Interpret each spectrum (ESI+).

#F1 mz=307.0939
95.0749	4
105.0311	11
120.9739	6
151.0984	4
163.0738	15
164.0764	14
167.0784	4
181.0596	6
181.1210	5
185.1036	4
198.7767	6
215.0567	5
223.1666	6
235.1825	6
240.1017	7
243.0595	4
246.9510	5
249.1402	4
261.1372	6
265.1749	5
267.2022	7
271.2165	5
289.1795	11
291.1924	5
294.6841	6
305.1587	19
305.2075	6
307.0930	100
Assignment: Ion formula probably C17H16NaO4+. A better scan would help confirm this. Elutes at 4.4 min.

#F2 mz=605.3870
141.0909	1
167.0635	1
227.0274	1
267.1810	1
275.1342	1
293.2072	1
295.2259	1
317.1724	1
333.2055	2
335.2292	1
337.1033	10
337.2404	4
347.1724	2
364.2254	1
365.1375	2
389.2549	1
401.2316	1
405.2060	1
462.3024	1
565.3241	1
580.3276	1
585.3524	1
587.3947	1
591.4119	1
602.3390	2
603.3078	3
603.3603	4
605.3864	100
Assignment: Ion formula probably C29H58NaO11+. This ion alone may not settle the call. Elutes at 4.4 min.

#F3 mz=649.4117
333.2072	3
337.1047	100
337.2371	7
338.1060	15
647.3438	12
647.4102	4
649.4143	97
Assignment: Ranked ion formulas (unconfirmed): C31H62NaO12+ 0.09. Elutes at 4.4 min.

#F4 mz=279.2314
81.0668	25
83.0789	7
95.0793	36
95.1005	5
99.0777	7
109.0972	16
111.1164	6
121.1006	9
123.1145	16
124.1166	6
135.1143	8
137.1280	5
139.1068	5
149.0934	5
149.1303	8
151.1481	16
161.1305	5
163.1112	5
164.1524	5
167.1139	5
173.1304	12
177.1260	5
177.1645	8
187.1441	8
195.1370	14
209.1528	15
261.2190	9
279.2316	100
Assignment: The ion is C18H31O2+. Elutes at 4.4 min.

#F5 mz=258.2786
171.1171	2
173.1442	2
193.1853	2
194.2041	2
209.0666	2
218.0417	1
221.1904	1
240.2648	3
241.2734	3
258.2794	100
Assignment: Ion formula probably C16H36NO+. Elutes at 4.5 min.

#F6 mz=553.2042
105.0294	3	C5H6NaO+
133.0829	2
144.0729	1
149.0573	34	C7H10NaO2+
150.0573	4
157.0921	1
193.0849	14	C11H13O3+
194.0924	1
207.1303	1
227.2024	2
245.1371	1
333.0964	3
334.1007	1
341.0743	1
341.1030	4	C19H17O6+
342.1139	1
387.1424	1
495.2521	1
550.3148	1
550.3497	2
550.3832	2
550.6445	2
550.8213	2
551.3285	5
551.5729	2
553.2050	100	C28H34NaO10+ precursor
Assignment: Ion formula probably C28H34NaO10+. Elutes at 4.5 min.
Chance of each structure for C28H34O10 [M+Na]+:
- bis[2-(2-benzoyloxyethoxy)ethyl] hexanedioate, O=C(CCCCC(=O)OCCOCCOC(=O)c1ccccc1)OCCOCCOC(=O)c1ccccc1: 0.53
- not listed: 0.47

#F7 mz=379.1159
126.9551	6
145.1015	17	C11H13+
149.0579	5
163.0747	100	C10H11O2+
164.0758	19
165.0798	6
171.0465	9
177.1246	6
177.1420	6
189.1622	8
193.1544	5
209.1546	6
243.1717	6
255.2223	5
274.1151	10
291.1371	7
297.2427	28
319.2386	7
322.3097	7
337.0466	7
337.2196	6
343.2696	6
358.1437	8
358.1958	6
361.2488	7
377.1381	6
377.2193	24
379.1161	84	C20H20NaO6+ precursor
Assignment: C20H20NaO6+; most likely C20H20O6 as [M+Na]+. No structure assigned. Likely class: Benzene and substituted derivatives. A better scan would help confirm this. Elutes at 4.5 min.

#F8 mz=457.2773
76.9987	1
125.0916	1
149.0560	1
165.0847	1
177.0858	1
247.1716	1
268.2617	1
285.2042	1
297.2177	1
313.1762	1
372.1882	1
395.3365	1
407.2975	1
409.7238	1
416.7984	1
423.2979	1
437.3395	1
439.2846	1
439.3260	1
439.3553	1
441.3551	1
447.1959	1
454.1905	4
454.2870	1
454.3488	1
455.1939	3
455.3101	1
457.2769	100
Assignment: The ion is C22H42NaO8+. This ion alone may not settle the call. Elutes at 4.5 min.

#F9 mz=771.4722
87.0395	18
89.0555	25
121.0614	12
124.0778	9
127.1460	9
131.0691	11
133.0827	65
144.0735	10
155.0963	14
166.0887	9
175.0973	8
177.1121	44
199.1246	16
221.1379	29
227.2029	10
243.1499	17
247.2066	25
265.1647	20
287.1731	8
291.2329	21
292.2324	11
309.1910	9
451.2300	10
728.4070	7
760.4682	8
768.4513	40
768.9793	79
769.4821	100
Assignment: Small ions: 127.1460 C9H19+. Elutes at 4.6 min.

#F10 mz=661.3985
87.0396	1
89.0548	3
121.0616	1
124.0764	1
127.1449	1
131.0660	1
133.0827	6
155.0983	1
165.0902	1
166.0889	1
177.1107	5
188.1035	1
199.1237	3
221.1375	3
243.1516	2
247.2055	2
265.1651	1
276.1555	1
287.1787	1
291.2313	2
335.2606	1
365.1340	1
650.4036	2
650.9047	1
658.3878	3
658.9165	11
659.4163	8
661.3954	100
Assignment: Ion formula probably C30H61O15+. Elutes at 4.6 min.

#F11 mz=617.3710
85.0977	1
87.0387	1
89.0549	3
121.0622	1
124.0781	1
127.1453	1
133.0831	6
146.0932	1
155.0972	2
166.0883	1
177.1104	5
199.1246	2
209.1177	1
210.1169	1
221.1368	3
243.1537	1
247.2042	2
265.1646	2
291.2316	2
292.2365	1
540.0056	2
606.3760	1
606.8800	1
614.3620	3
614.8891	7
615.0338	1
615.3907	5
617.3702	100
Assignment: Ion formula probably C28H57O14+. A better scan would help confirm this. Elutes at 4.6 min.

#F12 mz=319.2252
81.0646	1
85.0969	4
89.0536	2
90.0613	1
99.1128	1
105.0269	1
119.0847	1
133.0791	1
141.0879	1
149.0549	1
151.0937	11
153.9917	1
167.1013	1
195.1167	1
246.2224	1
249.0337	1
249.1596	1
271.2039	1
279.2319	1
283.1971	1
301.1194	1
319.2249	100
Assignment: The ion is C18H32NaO3+. This ion alone may not settle the call. Elutes at 4.7 min.

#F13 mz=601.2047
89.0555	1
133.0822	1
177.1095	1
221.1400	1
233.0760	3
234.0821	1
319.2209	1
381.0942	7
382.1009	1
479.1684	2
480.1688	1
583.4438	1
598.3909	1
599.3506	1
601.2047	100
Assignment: Ion formula probably C25H38NaO15+. The call may need more than this one scan. Elutes at 4.8 min.

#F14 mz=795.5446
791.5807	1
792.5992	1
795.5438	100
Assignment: Ion formula probably C39H80NaO14+. This ion alone may not settle the call. Elutes at 4.8 min.

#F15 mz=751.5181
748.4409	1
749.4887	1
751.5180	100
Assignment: The ion is C37H76NaO13+. This ion alone may not settle the call. Elutes at 4.8 min.

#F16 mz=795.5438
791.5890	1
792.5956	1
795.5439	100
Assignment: Ion formula probably C39H80NaO14+. This ion alone may not settle the call. Elutes at 4.8 min.

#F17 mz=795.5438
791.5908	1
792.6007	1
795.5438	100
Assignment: Ion formula probably C39H80NaO14+. This ion alone may not settle the call. Elutes at 4.8 min.

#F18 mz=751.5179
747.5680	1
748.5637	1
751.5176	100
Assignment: The ion is C37H76NaO13+. This ion alone may not settle the call. Elutes at 4.8 min.

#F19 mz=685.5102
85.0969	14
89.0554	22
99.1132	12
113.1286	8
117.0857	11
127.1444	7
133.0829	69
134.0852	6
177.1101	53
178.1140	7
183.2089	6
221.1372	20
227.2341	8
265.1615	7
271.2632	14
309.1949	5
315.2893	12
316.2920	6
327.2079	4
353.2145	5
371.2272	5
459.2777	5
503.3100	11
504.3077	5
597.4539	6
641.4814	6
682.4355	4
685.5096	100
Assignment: Ion formula probably C35H73O12+. A better scan would help confirm this. Elutes at 4.8 min.

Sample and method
Organism or sample type: Homo sapiens
Mass spectrometer: maXis
Clinical group: healthy
Material: skin
Study: DrugMetabolism
